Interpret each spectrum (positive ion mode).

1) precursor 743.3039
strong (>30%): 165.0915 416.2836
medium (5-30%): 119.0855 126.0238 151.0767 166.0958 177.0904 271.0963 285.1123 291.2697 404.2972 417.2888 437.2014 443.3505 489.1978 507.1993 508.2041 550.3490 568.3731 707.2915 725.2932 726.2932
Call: Precursor loses H2O to 725.2932. Low-mass fragments fit 119.0855 C9H11+. Retention time: 6.0 min.

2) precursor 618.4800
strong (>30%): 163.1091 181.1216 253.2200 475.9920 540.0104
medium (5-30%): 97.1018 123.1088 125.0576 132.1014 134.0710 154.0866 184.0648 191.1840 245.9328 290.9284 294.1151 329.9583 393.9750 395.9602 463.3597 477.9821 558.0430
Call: Low-mass fragments fit 154.0866 C8H12NO2+, 134.0710 C7H8N3+, 132.1014 C6H14NO2+. Retention time: 9.4 min.

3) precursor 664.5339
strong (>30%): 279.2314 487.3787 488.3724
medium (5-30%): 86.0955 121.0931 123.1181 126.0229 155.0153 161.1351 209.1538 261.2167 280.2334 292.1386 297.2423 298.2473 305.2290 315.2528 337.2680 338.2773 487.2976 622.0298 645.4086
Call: Best ion formula, uncertain: C36H74NO9+. This ion alone may not settle the call. Retention time: 6.2 min.

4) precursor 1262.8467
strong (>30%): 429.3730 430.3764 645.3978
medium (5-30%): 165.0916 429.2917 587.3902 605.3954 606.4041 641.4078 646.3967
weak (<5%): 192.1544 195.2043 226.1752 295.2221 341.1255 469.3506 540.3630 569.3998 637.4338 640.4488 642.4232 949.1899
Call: Best ion formula, uncertain: C70H120NO18+. This ion alone may not settle the call. Retention time: 7.5 min.

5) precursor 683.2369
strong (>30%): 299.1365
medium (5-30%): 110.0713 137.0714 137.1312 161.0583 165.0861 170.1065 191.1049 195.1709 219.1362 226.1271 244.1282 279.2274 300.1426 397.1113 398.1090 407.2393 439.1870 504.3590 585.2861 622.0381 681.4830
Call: Low-mass fragments fit 137.0714 C7H9N2O+, 110.0713 C5H8N3+. Commonly read as 110.0713 (histidine immonium), though other structures fit. Retention time: 5.9 min.

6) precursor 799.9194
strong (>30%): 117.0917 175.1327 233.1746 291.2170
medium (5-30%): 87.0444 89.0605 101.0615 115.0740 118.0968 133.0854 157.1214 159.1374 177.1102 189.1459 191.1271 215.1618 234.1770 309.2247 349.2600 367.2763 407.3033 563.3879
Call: Low-mass fragments fit 133.0854 C6H13O3+, 87.0444 C4H7O2+. Commonly read as 133.0854 (polyethylene glycol unit), though other structures fit. Retention time: 10.0 min.

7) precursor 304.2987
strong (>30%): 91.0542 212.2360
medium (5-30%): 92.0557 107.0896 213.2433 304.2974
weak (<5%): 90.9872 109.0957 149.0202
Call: [M]+ of C21H38N; probably Benzododecinium, CCCCCCCCCCCC[N+](C)(C)Cc1ccccc1 or a near isomer. Class: Benzene and substituted derivatives. Retention time: 7.7 min.
Possible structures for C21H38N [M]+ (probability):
  Benzododecinium, CCCCCCCCCCCC[N+](C)(C)Cc1ccccc1: 0.80
  other: 0.20
Fragment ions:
  304.2974 = C21H38N+ precursor
  91.0542 = C7H7+

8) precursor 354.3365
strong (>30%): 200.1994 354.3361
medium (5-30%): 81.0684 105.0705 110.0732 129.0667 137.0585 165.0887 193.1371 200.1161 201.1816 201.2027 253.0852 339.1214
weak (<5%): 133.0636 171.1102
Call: Composition C22H44NO2+; not identified further. This scan alone may not settle the call. Retention time: 5.2 min.

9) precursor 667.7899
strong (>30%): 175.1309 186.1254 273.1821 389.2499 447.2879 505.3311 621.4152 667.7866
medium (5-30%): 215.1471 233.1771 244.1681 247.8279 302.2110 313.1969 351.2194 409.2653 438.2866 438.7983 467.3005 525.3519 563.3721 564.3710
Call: No annotation. Retention time: 11.9 min.

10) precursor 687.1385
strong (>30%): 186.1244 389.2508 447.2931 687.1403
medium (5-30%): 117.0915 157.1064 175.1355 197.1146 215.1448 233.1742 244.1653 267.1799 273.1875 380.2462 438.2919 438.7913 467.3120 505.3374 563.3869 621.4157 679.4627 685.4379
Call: Low-mass fragments fit 117.0915 C6H13O2+. Retention time: 12.3 min.

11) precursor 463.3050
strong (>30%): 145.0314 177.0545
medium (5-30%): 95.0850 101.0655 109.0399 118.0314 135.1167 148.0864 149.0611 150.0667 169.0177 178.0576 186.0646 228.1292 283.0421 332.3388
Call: Low-mass fragments fit 148.0864 C8H10N3+, 135.1167 C10H15+, 109.0399 C5H5N2O+, 95.0850 C7H11+. Retention time: 8.7 min.

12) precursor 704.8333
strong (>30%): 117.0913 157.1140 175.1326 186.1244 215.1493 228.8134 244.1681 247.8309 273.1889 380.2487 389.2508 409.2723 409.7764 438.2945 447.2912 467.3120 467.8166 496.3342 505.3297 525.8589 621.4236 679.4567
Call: Low-mass fragments fit 117.0913 C6H13O2+. Retention time: 13.0 min.

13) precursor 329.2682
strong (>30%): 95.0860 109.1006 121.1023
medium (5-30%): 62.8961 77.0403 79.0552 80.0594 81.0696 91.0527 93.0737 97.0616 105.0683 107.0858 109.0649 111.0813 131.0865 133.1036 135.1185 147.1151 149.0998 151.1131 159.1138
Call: Composition C19H37O4+; not identified further. Retention time: 6.6 min.

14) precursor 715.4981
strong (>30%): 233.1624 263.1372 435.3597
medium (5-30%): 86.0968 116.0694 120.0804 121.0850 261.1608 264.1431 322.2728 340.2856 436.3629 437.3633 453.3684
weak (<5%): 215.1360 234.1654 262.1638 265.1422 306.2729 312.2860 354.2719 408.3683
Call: Ion C40H67N4O7+, likely [M+H]+ of C40H66N4O7; structure open. Class: Polypeptides. Retention time: 8.2 min.
Fragment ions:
  453.3684 = C26H49N2O4+
  435.3597 = C29H45N3+•
  340.2856 = C23H36N2+•
  322.2728 = C20H36NO2+
  120.0804 = C8H10N+
  86.0968 = C5H12N+

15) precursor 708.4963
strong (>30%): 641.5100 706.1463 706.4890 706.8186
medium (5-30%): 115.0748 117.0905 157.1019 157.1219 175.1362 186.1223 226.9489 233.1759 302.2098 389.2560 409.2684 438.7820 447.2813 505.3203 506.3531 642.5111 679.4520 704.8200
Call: Low-mass fragments fit 157.1219 C9H17O2+, 117.0905 C6H13O2+. Retention time: 12.8 min.

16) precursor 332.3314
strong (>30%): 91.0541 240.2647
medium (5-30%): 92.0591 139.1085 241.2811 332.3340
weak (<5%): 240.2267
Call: [M]+ of C23H42N; probably Benzyl-dimethyl-tetradecylammonium, CCCCCCCCCCCCCC[N+](C)(C)Cc1ccccc1 or a near isomer. Class: Benzene and substituted derivatives. This scan alone may not settle the call. Retention time: 11.6 min.
Possible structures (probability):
  Benzyl-dimethyl-tetradecylammonium, CCCCCCCCCCCCCC[N+](C)(C)Cc1ccccc1 as [M]+: 0.40
  Piptamine(antibiotic), CCCCCCCCCCCCCCCN(C)Cc1ccccc1 as [M+H]+: 0.06
  N-benzylhexadecan-1-amine, CCCCCCCCCCCCCCCCNCc1ccccc1 as [M+H]+: 0.04
  other: 0.50
Fragment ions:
  332.3340 = C23H42N+ precursor
  91.0541 = C7H7+

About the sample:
Source: Mus musculus
MS platform: maXis
Study design: Antibiotic-treated mice were gavaged with individual bile acids (glycocholic, taurocholic, tyrosocholic, or a phenylalanocholic/leucocholic/tyrosocholic mix) or vehicle. Tissues and blood from many body sites were profiled by LC-MS to map bile acid distribution.
Material: feces
Method: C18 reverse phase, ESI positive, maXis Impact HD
Extract: methanol-water (7:3)
Background: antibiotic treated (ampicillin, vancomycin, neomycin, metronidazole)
Treatment: vehicle gavage
Health: healthy
Data set: Antibiotic Mice All Tissue
Repository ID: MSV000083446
